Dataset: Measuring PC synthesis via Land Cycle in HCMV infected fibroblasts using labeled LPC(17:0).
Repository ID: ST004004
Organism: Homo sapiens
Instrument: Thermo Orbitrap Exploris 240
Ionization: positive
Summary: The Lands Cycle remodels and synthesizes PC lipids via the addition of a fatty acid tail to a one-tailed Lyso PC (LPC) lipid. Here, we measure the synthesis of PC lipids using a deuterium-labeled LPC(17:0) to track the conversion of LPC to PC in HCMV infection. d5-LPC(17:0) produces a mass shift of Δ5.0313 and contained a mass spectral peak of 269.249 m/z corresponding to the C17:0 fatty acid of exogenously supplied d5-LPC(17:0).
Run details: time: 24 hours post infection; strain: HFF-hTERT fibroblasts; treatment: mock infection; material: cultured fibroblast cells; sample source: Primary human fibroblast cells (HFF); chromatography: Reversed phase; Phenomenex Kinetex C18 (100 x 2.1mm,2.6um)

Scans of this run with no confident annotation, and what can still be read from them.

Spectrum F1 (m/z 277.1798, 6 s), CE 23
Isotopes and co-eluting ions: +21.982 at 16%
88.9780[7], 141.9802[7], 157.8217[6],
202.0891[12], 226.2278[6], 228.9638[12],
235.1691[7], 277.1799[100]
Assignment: Best ion formula, uncertain: C17H25O3+. A better scan would help confirm this.

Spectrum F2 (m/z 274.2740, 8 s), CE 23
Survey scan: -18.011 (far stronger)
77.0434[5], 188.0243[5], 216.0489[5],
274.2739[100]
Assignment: Best ion formula, uncertain: C16H36NO2+.

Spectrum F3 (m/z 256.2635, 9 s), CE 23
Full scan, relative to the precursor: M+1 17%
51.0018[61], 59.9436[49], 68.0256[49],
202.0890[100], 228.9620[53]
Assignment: Best ion formula, uncertain: C16H34NO+. A better scan would help confirm this. Much of the strong signal is not assigned to this ion.

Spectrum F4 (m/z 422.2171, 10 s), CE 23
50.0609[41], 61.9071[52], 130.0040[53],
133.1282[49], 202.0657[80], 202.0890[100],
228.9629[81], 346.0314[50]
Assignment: Best ion formula, uncertain: C22H32NO7+. A better scan would help confirm this. Much of the strong signal is not assigned to this ion.

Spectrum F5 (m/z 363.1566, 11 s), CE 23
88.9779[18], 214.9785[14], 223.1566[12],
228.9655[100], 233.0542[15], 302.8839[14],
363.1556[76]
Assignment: Best ion formula, uncertain: C21H24NaO4+. Another ion of the same compound would help confirm this. Much of the strong signal is not assigned to this ion.

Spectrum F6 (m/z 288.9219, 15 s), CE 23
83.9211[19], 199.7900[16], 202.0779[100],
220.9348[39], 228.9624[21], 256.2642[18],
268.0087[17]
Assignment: Likely inorganic or metal-containing ion. A better scan would help confirm this.

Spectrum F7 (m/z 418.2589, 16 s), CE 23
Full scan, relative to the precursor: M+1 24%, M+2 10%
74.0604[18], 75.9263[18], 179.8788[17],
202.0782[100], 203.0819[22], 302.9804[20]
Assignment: No confident formula. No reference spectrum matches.

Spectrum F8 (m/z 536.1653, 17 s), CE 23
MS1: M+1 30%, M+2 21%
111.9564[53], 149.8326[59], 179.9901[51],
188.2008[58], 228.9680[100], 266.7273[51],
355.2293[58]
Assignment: Likely siloxane background ion. A better scan would help confirm this.

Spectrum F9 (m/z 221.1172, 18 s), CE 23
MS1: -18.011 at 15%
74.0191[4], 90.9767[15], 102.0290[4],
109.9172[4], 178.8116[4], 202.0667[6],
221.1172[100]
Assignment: Best ion formula, uncertain: C13H17O3+. May be an in-source fragment.

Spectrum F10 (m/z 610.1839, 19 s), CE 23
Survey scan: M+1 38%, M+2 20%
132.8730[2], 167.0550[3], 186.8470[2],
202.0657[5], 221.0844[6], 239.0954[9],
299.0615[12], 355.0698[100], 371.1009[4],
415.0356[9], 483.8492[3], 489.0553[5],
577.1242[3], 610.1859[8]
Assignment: Likely siloxane background ion.

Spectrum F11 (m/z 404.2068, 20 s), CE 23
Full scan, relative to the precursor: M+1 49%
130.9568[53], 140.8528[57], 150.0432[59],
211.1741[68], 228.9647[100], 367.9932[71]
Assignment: Best ion formula, uncertain: C22H30NO6+. Another ion of the same compound would help confirm this. Much of the strong signal is not assigned to this ion.

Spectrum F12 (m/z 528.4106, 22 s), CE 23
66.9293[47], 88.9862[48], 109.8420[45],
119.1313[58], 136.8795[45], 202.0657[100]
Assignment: Best ion formula, uncertain: C26H58NO9+. A better scan would help confirm this. Much of the strong signal is not assigned to this ion.

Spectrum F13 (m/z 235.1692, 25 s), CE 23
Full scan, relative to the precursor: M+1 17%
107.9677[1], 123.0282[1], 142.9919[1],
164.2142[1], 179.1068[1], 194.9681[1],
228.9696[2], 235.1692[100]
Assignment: Best ion formula, uncertain: C15H23O2+.

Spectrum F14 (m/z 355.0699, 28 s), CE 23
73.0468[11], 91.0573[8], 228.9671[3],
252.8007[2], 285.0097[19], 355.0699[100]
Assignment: Likely siloxane background ion.

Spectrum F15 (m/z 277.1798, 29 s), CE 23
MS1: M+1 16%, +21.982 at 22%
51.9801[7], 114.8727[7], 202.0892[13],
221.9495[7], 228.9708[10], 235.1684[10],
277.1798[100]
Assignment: Best ion formula, uncertain: C17H25O3+. A better scan would help confirm this.

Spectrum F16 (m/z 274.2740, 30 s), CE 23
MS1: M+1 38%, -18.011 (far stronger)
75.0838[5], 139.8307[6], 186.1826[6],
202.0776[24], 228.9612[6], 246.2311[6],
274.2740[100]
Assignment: Best ion formula, uncertain: C16H36NO2+.

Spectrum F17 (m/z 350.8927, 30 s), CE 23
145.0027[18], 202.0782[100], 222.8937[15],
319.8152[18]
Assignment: Likely inorganic or metal-containing ion. A better scan would help confirm this.

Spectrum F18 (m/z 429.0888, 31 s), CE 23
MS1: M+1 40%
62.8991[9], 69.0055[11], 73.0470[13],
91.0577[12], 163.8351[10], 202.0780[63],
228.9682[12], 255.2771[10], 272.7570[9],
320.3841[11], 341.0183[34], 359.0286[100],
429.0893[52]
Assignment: Likely siloxane background ion.

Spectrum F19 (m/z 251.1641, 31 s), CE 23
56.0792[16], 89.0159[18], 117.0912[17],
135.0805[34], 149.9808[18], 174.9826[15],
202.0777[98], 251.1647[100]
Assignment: Composition C15H23O3+; not identified further. A better scan would help confirm this. The spectrum may be mixed.

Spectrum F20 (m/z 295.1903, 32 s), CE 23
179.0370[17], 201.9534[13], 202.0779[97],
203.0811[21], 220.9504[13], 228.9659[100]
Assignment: Best ion formula, uncertain: C17H27O4+. Another ion of the same compound would help confirm this. Much of the strong signal is not assigned to this ion. The spectrum may be mixed.

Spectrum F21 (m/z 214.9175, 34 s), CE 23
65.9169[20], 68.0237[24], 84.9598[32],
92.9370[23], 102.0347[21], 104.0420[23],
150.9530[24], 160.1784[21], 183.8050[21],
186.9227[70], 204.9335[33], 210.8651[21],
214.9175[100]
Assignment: Best ion formula, uncertain: C5HClNaO4S+. A better scan would help confirm this.

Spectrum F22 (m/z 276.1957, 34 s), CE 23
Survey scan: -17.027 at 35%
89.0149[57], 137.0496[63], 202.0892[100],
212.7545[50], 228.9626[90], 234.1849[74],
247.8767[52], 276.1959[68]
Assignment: Best ion formula, uncertain: C17H26NO2+. Much of the strong signal is not assigned to this ion.
